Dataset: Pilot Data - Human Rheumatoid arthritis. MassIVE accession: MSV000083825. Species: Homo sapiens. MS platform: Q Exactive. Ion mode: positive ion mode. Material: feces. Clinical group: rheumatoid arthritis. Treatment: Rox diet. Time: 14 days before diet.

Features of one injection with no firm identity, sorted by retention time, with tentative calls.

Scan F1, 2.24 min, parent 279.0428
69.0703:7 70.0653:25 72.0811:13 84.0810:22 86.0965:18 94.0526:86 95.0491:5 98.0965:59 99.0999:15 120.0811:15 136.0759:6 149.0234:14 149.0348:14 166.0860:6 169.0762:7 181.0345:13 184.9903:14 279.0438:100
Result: Likely formula C12H10N2O4S ([M+H]+, ion C12H11N2O4S+).

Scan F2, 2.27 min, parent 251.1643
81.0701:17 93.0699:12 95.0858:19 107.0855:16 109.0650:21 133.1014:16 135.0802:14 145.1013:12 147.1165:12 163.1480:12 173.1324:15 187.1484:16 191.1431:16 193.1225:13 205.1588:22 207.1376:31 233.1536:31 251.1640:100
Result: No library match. No confident formula. Precursor loses H2O to 233.1536, CH2O2 to 205.1588, C2H4O2 to 191.1431, CH2O2 + H2O to 187.1484. Fragments with one fitting formula: 173.1324 C13H17+, 163.1480 C12H19+, 147.1165 C11H15+, 145.1013 C11H13+, 135.0802 C9H11O+, 133.1014 C10H13+, 109.0650 C7H9O+, 107.0855 C8H11+, 95.0858 C7H11+, 93.0699 C7H9+, 81.0701 C6H9+.

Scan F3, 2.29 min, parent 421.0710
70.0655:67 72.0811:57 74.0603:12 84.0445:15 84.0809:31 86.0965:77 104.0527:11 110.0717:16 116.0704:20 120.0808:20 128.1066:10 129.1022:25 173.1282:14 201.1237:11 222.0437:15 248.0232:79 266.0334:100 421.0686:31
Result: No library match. Candidate ion formulas, none certain: C18H17N2O8S+ 0.10. Fragments with one fitting formula: 129.1022 C6H13N2O+, 120.0808 C8H10N+, 116.0704 C5H10NO2+, 86.0965 C5H12N+, 84.0809 C5H10N+, 84.0445 C4H6NO+, 74.0603 C3H8NO+, 72.0811 C4H10N+, 70.0655 C4H8N+.

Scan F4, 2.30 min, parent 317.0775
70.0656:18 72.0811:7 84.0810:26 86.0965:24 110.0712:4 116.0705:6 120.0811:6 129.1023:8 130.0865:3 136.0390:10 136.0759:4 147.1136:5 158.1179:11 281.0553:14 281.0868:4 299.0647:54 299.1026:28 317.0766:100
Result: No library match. No confident formula. Fragments with one fitting formula: 136.0759 C8H10NO+, 120.0811 C8H10N+, 116.0705 C5H10NO2+, 110.0712 C5H8N3+, 86.0965 C5H12N+, 84.0810 C5H10N+, 72.0811 C4H10N+, 70.0656 C4H8N+.

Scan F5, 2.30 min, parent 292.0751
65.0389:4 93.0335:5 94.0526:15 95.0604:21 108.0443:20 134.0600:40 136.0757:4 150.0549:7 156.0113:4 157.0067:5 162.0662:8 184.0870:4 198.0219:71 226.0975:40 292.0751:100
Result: Likely CC(=O)Nc1ccc(S(=O)(=O)Nc2ccccn2)cc1 (C13H13N3O3S, [M+H]+).
Candidates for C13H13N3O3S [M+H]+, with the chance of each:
82% CC(=O)Nc1ccc(S(=O)(=O)Nc2ccccn2)cc1
18% something else
Peak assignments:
65.0389: C5H5+
93.0335: C6H5O+
94.0526: C5H6N2+•
95.0604: C5H7N2+ (piece *Nc1ccccn1)
108.0443: C6H6NO+
134.0600: C8H8NO+ (piece *c1ccc(NC(C)=O)cc1)
136.0757: C8H10NO+ (piece *c1ccc(NC(C)=O)cc1)
150.0549: C8H8NO2+
156.0113: C6H6NO2S+
157.0067: C5H5N2O2S+ (piece *S(=O)(=O)Nc1ccccn1)
162.0662: C8H8N3O+
184.0870: C11H10N3+
198.0219: C8H8NO3S+ (piece *S(=O)(=O)c1ccc(NC(C)=O)cc1)
226.0975: C13H12N3O+
292.0751: precursor

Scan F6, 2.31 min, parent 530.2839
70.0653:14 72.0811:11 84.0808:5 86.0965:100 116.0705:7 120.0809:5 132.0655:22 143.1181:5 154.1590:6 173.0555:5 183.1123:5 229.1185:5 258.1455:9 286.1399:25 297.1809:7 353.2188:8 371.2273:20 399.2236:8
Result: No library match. Candidate ion formulas, none certain: C26H41N3NaO7+ 0.13. Fragments with one fitting formula: 154.1590 C10H20N+, 132.0655 C5H10NO3+, 116.0705 C5H10NO2+, 86.0965 C5H12N+, 84.0808 C5H10N+, 72.0811 C4H10N+, 70.0653 C4H8N+.

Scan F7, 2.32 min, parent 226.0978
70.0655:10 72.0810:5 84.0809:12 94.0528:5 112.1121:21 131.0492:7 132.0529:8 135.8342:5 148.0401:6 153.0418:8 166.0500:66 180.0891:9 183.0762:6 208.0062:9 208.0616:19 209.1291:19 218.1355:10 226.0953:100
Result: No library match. No confident formula. Fragments with one fitting formula: 112.1121 C7H14N+, 84.0809 C5H10N+, 72.0810 C4H10N+, 70.0655 C4H8N+.

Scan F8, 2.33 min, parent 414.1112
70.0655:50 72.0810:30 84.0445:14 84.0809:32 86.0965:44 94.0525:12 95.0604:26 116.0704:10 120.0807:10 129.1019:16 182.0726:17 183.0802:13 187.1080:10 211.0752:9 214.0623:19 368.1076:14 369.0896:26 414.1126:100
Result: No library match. Candidate ion formulas, none certain: C20H20N3O5S+ 0.86; C14H21N3NaO10+ 0.13. If right, neutral C20H19N3O5S, [M+H]+. If C20H20N3O5S+: fragment formulas: 369.0896 C19H17N2O4S+, 368.1076 C19H18N3O3S+, 129.1019 C6H13N2O+, 120.0807 C8H10N+, 116.0704 C5H10NO2+, 95.0604 C5H7N2+, 86.0965 C5H12N+, 84.0809 C5H10N+, 84.0445 C4H6NO+, 72.0810 C4H10N+, 70.0655 C4H8N+. Precursor loses CH3NO to 369.0896.

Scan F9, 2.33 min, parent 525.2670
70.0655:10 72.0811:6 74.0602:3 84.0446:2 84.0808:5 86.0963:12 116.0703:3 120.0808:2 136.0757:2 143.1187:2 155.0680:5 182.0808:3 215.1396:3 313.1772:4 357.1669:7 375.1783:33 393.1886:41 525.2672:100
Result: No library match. No confident formula. Fragments with one fitting formula: 120.0808 C8H10N+, 116.0703 C5H10NO2+, 86.0963 C5H12N+, 84.0808 C5H10N+, 84.0446 C4H6NO+, 74.0602 C3H8NO+, 72.0811 C4H10N+, 70.0655 C4H8N+.

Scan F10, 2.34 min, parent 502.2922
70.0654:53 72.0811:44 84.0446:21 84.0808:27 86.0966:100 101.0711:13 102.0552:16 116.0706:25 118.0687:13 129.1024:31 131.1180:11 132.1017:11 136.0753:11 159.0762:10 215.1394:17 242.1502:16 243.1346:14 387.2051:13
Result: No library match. No confident formula. Fragments with one fitting formula: 159.0762 C6H11N2O3+, 132.1017 C6H14NO2+, 131.1180 C6H15N2O+, 129.1024 C6H13N2O+, 116.0706 C5H10NO2+, 102.0552 C4H8NO2+, 101.0711 C4H9N2O+, 86.0966 C5H12N+, 84.0808 C5H10N+, 84.0446 C4H6NO+, 72.0811 C4H10N+, 70.0654 C4H8N+.

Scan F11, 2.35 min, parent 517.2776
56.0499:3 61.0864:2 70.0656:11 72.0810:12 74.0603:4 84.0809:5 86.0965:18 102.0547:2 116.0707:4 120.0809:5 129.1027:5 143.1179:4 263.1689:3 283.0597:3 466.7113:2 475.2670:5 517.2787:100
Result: Likely formula C28H38N4O4 ([M+Na]+, ion C28H38N4NaO4+). Another ion of the same compound would help confirm this.
Peak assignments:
56.0499: C3H6N+
70.0656: C4H8N+
72.0810: C4H10N+
74.0603: C3H8NO+
84.0809: C5H10N+
86.0965: C5H12N+
102.0547: C4H8NO2+
116.0707: C5H10NO2+
120.0809: C8H10N+
129.1027: C6H13N2O+
143.1179: C7H15N2O+
475.2670: C26H36N4NaO3+
517.2787: precursor

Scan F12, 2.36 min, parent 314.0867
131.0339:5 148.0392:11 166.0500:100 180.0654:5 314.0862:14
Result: [M+H]+ of C13H15NO8; a weak lead is CC(O)(CC(Nc1cc(C(=O)O)ccc1O)C(=O)O)C(=O)O or something close to it. Class: Carboxylic acids and derivatives.
Candidates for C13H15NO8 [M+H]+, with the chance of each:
37% CC(O)(CC(Nc1cc(C(=O)O)ccc1O)C(=O)O)C(=O)O
63% something else
Peak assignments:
131.0339: C5H7O4+
148.0392: C8H6NO2+
166.0500: C8H8NO3+
180.0654: C9H10NO3+
314.0862: precursor

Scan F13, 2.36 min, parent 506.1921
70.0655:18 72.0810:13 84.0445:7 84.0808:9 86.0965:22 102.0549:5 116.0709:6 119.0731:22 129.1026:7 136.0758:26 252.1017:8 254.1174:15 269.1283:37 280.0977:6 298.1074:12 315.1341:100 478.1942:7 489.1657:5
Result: Best ion formula, uncertain: C27H28N3O7+.
Candidates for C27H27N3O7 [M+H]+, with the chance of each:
12% NC1Cc2ccc(O)c(c2)Oc2ccc(cc2)CC(C(=O)O)NC(=O)C(Cc2ccc(O)cc2)NC1=O (in silico)
88% something else
Peak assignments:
70.0655: C4H8N+
72.0810: C4H10N+
84.0445: C4H6NO+
84.0808: C5H10N+
86.0965: C5H12N+
102.0549: C4H8NO2+
116.0709: C5H10NO2+
119.0731: C8H9N+•
129.1026: C6H13N2O+
136.0758: C8H10NO+
252.1017: C16H14NO2+
254.1174: C16H16NO2+
269.1283: C16H17N2O2+
280.0977: C17H14NO3+
298.1074: C17H16NO4+
315.1341: C17H19N2O4+
489.1657: C27H25N2O7+

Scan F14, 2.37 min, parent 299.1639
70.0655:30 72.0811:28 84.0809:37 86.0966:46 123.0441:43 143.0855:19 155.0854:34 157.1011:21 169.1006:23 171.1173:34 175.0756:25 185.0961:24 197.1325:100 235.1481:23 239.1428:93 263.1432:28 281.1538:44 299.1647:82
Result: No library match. No confident formula. Precursor loses H2O to 281.1538, 2 H2O to 263.1432, C2H4O2 to 239.1428, CH2O2 + H2O to 235.1481. Fragments with one fitting formula: 171.1173 C13H15+, 169.1006 C13H13+, 157.1011 C12H13+, 155.0854 C12H11+, 143.0855 C11H11+, 123.0441 C7H7O2+, 86.0966 C5H12N+, 84.0809 C5H10N+, 72.0811 C4H10N+, 70.0655 C4H8N+.

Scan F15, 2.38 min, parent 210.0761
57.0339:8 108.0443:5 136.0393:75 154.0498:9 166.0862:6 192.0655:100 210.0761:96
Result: Likely 2-hydroxy-5-(propanoylamino)benzoic acid, CCC(=O)Nc1ccc(O)c(C(=O)O)c1 (C10H11NO4, [M+H]+).
Candidates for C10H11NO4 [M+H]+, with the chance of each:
75% 2-hydroxy-5-(propanoylamino)benzoic acid, CCC(=O)Nc1ccc(O)c(C(=O)O)c1
5% 5-amino-2-hydroxy-3-propanoylbenzoic acid, CCC(=O)c1cc(N)cc(C(=O)O)c1O
20% something else
Peak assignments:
57.0339: C3H5O+
108.0443: C6H6NO+
136.0393: C7H6NO2+
154.0498: C7H8NO3+ (piece *Nc1ccc(O)c(C(=O)O)c1)
166.0862: C9H12NO2+
192.0655: C10H10NO3+
210.0761: precursor

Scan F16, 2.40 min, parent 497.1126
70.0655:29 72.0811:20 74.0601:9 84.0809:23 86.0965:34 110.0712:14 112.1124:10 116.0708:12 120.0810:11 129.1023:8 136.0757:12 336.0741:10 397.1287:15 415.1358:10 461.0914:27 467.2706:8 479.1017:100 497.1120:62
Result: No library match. Candidate ion formulas, none certain: C23H21N4O7S+ 0.26. Precursor loses H2O to 479.1017, 2 H2O to 461.0914. Fragments with one fitting formula: 136.0757 C8H10NO+, 129.1023 C6H13N2O+, 120.0810 C8H10N+, 116.0708 C5H10NO2+, 112.1124 C7H14N+, 110.0712 C5H8N3+, 86.0965 C5H12N+, 84.0809 C5H10N+, 74.0601 C3H8NO+, 72.0811 C4H10N+, 70.0655 C4H8N+.

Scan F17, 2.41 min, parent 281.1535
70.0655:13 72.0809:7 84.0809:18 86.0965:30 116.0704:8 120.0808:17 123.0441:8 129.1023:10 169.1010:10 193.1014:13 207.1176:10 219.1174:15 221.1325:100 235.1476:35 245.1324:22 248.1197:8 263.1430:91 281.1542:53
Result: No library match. No confident formula. Precursor loses H2O to 263.1430, 2 H2O to 245.1324, CH2O2 to 235.1476, C2H4O2 to 221.1325. Fragments with one fitting formula: 169.1010 C13H13+, 129.1023 C6H13N2O+, 123.0441 C7H7O2+, 120.0808 C8H10N+, 116.0704 C5H10NO2+, 86.0965 C5H12N+, 84.0809 C5H10N+, 72.0809 C4H10N+, 70.0655 C4H8N+.

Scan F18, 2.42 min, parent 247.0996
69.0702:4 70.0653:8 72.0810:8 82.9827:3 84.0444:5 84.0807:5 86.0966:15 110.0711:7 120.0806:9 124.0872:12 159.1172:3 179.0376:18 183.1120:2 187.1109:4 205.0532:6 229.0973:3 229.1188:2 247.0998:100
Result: Likely formula C14H15ClN2 ([M+H]+, ion C14H16ClN2+). A better scan would help confirm this.
Candidates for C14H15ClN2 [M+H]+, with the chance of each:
30% 7-chloro-N-pent-4-en-2-ylquinolin-4-amine, C=CCC(C)Nc1ccnc2cc(Cl)ccc12
70% something else
Peak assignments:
69.0702: C5H9+
70.0653: C4H8N+
72.0810: C4H10N+
84.0807: C5H10N+
86.0966: C5H12N+
120.0806: C8H10N+
159.1172: C12H15+
179.0376: C9H8ClN2+
205.0532: C11H10ClN2+
247.0998: precursor

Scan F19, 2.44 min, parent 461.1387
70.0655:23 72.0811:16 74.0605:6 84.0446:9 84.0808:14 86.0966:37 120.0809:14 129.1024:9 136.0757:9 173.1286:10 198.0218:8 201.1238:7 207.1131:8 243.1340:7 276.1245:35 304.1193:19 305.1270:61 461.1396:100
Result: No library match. No confident formula. Fragments with one fitting formula: 173.1286 C8H17N2O2+, 136.0757 C8H10NO+, 129.1024 C6H13N2O+, 120.0809 C8H10N+, 86.0966 C5H12N+, 84.0808 C5H10N+, 84.0446 C4H6NO+, 74.0605 C3H8NO+, 72.0811 C4H10N+, 70.0655 C4H8N+.

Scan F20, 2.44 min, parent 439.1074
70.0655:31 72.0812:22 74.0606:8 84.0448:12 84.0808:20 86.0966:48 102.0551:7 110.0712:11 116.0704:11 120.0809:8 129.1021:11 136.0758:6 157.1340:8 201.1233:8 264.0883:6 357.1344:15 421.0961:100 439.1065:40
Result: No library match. Candidate ion formulas, none certain: C15H20N4NaO10+ 0.29; C21H19N4O5S+ 0.18. Precursor loses H2O to 421.0961. Fragments with one fitting formula: 157.1340 C8H17N2O+, 136.0758 C8H10NO+, 129.1021 C6H13N2O+, 120.0809 C8H10N+, 116.0704 C5H10NO2+, 110.0712 C5H8N3+, 102.0551 C4H8NO2+, 86.0966 C5H12N+, 84.0808 C5H10N+, 84.0448 C4H6NO+, 74.0606 C3H8NO+, 72.0812 C4H10N+, 70.0655 C4H8N+.

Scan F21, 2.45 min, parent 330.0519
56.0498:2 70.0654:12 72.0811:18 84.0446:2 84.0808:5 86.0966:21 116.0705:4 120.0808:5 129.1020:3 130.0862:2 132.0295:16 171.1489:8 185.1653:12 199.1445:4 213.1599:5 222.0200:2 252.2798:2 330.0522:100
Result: Ion formula C13H13N3NaO4S+; adduct and structure open. Another ion of the same compound would help confirm this.

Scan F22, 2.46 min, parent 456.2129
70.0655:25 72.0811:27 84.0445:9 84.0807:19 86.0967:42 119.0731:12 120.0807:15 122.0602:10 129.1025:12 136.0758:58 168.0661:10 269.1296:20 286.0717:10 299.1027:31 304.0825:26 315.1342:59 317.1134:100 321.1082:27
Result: Best ion formula, uncertain: C24H30N3O6+.
Peak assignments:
70.0655: C4H8N+
72.0811: C4H10N+
84.0445: C4H6NO+
84.0807: C5H10N+
86.0967: C5H12N+
119.0731: C8H9N+•
120.0807: C8H10N+
122.0602: C7H8NO+
129.1025: C6H13N2O+
136.0758: C8H10NO+
168.0661: C8H10NO3+
269.1296: C16H17N2O2+
286.0717: C15H12NO5+
299.1027: C16H15N2O4+
304.0825: C15H14NO6+
315.1342: C17H19N2O4+
317.1134: C16H17N2O5+
321.1082: C15H17N2O6+

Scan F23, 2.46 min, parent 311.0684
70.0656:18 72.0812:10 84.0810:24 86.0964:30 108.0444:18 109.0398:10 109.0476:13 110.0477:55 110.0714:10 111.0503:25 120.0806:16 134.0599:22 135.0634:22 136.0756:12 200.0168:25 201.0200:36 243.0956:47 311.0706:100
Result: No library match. No confident formula. Fragments with one fitting formula: 136.0756 C8H10NO+, 120.0806 C8H10N+, 110.0714 C5H8N3+, 109.0398 C5H5N2O+, 108.0444 C6H6NO+, 86.0964 C5H12N+, 84.0810 C5H10N+, 72.0812 C4H10N+, 70.0656 C4H8N+.

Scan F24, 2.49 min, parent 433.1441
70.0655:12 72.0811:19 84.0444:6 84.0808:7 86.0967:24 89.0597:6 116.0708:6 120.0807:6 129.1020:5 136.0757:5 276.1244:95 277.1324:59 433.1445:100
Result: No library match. Candidate ion formulas, none certain: C22H21N6O2S+ 0.16. Fragments with one fitting formula: 129.1020 C6H13N2O+, 120.0807 C8H10N+, 116.0708 C5H10NO2+, 89.0597 C4H9O2+, 86.0967 C5H12N+, 84.0808 C5H10N+, 84.0444 C4H6NO+, 72.0811 C4H10N+, 70.0655 C4H8N+.

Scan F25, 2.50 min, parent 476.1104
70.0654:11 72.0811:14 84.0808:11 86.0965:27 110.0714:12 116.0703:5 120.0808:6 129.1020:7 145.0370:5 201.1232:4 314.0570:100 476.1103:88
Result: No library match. No confident formula. Precursor loses C6H10O5 to 314.0570. Fragments with one fitting formula: 129.1020 C6H13N2O+, 120.0808 C8H10N+, 116.0703 C5H10NO2+, 110.0714 C5H8N3+, 86.0965 C5H12N+, 84.0808 C5H10N+, 72.0811 C4H10N+, 70.0654 C4H8N+.
